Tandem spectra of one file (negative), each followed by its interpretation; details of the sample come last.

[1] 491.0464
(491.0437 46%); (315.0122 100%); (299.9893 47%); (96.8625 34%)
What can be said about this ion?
Best ion formula, uncertain: C21H15O14-. (p = 0.68). CE 30.

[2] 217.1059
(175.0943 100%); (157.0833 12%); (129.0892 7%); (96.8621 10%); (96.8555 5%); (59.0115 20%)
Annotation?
Losses from the precursor: C2H2O to 175.0943, C2H4O2 to 157.0833. CE 30.

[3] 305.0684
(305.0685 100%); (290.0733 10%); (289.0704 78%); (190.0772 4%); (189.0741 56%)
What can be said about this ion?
Formula candidates: C12H17O7S-, score 0.30.

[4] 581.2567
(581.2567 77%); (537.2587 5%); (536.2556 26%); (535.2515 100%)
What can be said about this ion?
Best ion formula, uncertain: C29H41O12-. (p = 0.56).
Fragment ions: 581.2567 precursor; 535.2515 C28H39O10- (CH2O2 lost)

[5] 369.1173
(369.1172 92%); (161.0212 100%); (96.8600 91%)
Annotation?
Best ion formula, uncertain: C17H21O9-. A better scan would help confirm this. Much of the strong signal is not assigned to this ion. CE 30.

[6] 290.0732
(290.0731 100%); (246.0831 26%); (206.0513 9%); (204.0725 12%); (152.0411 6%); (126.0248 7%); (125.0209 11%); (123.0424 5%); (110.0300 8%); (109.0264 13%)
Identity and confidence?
Losses from the precursor: CO2 to 246.0831, C3H2O3 to 204.0725. CE 30.

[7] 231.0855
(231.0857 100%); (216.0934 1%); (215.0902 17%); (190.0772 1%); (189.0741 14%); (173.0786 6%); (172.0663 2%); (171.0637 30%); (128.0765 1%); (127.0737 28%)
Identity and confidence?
Best ion formula, uncertain: C10H15O6-.

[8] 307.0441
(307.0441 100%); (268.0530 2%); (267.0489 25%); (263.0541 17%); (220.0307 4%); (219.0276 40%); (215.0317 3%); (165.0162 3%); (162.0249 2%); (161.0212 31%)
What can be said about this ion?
Best ion formula, uncertain: C14H11O8-. (p = 0.81).
Fragment ions: 307.0441 precursor; 263.0541 C13H11O6- (CO2 lost); 219.0276 C11H7O5- (C3H4O3 lost); 215.0317 C12H7O4- (C2H4O4 lost)

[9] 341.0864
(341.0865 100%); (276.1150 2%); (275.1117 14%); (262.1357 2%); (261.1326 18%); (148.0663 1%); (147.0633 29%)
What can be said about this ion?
Composition C15H17O9-; not identified further. A better scan would help confirm this.

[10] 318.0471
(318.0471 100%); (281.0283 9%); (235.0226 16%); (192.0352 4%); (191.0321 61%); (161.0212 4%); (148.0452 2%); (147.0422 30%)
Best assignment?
Not annotated.

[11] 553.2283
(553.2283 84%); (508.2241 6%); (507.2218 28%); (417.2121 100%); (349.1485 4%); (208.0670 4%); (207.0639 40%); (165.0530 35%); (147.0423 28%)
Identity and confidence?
Losses from the precursor: CH2O2 to 507.2218. Formula candidates: C28H33N4O8-, score 0.26.

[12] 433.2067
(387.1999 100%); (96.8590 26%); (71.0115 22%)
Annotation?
Best ion formula, uncertain: C20H33O10-. (p = 0.76). CE 30.
Fragment ions: 387.1999 C19H31O8- (CH2O2 lost)

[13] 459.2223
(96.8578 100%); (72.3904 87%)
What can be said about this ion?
Composition C22H35O10-; not identified further. A better scan would help confirm this. Much of the strong signal is not assigned to this ion. CE 30.

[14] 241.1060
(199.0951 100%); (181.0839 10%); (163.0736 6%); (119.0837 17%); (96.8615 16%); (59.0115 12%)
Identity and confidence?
Losses from the precursor: C2H2O to 199.0951. Formula candidates: C12H17O5-, score 0.25. CE 30.

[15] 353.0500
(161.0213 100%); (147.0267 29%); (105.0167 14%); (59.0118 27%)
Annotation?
Best ion formula, uncertain: C15H13O10-. Another ion of the same compound would help confirm this. Much of the strong signal is not assigned to this ion. CE 30.

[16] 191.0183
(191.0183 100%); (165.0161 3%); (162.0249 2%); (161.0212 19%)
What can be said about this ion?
Composition C6H7O7-; not identified further. A better scan would help confirm this.

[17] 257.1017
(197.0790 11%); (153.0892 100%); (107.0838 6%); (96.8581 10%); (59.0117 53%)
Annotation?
Best ion formula, uncertain: C12H17O6-. The call may need more than this one scan. Much of the strong signal is not assigned to this ion. CE 30.

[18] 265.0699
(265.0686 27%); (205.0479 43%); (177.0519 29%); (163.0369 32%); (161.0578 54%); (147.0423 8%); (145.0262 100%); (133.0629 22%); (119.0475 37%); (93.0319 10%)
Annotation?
Losses from the precursor: C2H4O2 to 205.0479. Formula candidates: C7H14N4O5P-, score 0.09. CE 30.

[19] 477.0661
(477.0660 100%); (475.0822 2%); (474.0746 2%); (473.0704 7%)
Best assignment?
Best ion formula, uncertain: C21H17O13-.

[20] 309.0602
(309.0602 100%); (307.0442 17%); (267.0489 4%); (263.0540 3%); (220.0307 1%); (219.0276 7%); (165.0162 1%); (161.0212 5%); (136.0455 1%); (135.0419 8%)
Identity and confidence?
Composition C14H13O8-; not identified further.

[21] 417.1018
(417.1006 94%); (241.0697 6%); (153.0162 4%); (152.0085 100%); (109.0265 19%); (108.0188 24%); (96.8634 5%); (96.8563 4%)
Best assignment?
Low-mass fragments fit 108.0188 C4H2N3O-. Formula candidates: C22H17N4O3S-, score 0.08. CE 30.

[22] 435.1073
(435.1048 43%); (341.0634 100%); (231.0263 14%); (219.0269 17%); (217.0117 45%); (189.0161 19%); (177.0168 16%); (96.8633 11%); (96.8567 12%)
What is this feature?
Formula candidates: C24H19O8-, score 0.54. The first would be C24H20O8 as [M-H]-. If C24H19O8-: assigned ions: 341.0634 C18H13O7-, 231.0263 C12H7O5-, 219.0269 C11H7O5-, 177.0168 C9H5O4-. CE 30.

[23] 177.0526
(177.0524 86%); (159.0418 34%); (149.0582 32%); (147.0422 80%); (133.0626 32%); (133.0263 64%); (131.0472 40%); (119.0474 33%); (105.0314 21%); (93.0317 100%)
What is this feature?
Losses from the precursor: H2O to 159.0418, CH2O to 147.0422, CO2 to 133.0626, CH2O2 to 131.0472. CE 30.

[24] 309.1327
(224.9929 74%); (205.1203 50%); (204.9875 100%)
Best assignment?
Best ion formula, uncertain: C16H21O6-. Much of the strong signal is not assigned to this ion. CE 30.

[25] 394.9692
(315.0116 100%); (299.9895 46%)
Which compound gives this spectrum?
Tentatively COc1c(O)cc2c(=O)oc3c(O)c(OS(=O)(=O)O)cc4c(=O)oc1c2c34 or a related isomer (C15H8O11S, [M-H]-). (p = 0.51). CE 30.
Possible structures for C15H8O11S [M-H]- (probability): COc1c(O)cc2c(=O)oc3c(O)c(OS(=O)(=O)O)cc4c(=O)oc1c2c34 (4%); COc1cc(=O)c2oc(O)c3c(O)cc(=O)c4oc(OS(=O)(=O)O)c1c2c34 (4%); COc1cc2c(=O)oc3c(O)c(OS(=O)(=O)O)cc4c(=O)oc(c1O)c2c34 (in silico) (4%); other (88%)

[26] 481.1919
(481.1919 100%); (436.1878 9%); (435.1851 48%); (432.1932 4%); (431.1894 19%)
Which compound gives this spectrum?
Losses from the precursor: CH2O2 to 435.1851. Formula candidates: C20H33O13-, score 0.69.

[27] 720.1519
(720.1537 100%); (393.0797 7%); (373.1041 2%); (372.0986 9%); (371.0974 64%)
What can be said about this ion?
Formula candidates: C35H30NO16-, score 0.14.

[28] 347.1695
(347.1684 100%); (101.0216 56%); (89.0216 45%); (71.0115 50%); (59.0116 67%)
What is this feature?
Best ion formula, uncertain: C16H27O8-. The call may need more than this one scan. Much of the strong signal is not assigned to this ion. CE 30.

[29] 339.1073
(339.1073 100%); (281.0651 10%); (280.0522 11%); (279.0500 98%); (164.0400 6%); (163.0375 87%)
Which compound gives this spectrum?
Best ion formula, uncertain: C16H19O8-. Another ion of the same compound would help confirm this. (p = 0.79).
Fragment ions: 339.1073 precursor; 281.0651 C13H13O7- (C3H6O lost); 279.0500 C13H11O7- (C3H8O lost); 163.0375 C9H7O3-

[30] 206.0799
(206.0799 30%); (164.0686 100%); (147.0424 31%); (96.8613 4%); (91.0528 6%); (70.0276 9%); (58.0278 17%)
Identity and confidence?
Best ion formula, uncertain: C11H12NO3-. The call may need more than this one scan. Much of the strong signal is not assigned to this ion. CE 30.
